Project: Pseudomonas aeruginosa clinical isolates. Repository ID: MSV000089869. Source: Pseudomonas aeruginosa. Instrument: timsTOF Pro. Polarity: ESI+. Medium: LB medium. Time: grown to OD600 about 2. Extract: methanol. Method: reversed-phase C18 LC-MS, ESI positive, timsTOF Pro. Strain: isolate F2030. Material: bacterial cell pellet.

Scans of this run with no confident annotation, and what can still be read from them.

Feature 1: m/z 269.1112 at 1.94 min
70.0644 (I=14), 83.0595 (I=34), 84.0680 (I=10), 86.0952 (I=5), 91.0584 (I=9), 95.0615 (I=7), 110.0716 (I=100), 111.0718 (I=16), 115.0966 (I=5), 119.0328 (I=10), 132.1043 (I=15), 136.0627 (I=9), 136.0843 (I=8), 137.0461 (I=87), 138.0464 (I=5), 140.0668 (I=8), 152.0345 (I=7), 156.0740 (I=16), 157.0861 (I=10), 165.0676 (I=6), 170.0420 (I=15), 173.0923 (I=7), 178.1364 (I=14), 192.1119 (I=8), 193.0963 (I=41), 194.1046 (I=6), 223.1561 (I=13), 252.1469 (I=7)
Composition C10H18N2NaO5+; not identified further. Another ion of the same compound would help confirm this.

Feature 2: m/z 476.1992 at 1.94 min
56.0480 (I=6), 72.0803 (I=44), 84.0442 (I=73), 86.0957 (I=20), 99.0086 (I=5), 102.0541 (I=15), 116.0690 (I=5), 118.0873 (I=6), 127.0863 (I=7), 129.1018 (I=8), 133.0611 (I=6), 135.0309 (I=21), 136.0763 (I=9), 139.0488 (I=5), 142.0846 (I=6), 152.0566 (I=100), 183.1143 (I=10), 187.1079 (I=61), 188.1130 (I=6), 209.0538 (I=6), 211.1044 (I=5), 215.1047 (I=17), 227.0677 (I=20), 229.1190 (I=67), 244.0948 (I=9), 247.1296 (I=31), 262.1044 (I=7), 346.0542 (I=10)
Likely formula C18H29N5O10 ([M+H]+, ion C18H30N5O10+). This scan alone may not settle the call. Confidence 0.90.
Possible structures for C18H29N5O10 [M+H]+ (probability): CC(C)C(NC(=O)C(N)CC(=O)O)C(=O)NC(CCC(=O)O)C(=O)NC(CC(N)=O)C(=O)O (in silico), p=0.16; none of these, p=0.84

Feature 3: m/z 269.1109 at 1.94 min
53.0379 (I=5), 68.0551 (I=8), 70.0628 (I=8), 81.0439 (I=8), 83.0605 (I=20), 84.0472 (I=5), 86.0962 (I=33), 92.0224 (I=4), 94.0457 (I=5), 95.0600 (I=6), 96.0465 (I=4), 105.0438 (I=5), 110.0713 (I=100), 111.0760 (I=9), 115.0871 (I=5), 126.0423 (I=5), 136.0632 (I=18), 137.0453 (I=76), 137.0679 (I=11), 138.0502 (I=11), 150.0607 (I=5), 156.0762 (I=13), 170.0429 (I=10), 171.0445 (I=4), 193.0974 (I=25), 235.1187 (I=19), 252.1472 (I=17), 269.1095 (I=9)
Composition C10H18N2NaO5+; not identified further. Class: Carboxylic acids and derivatives. Another ion of the same compound would help confirm this. Confidence 0.97.
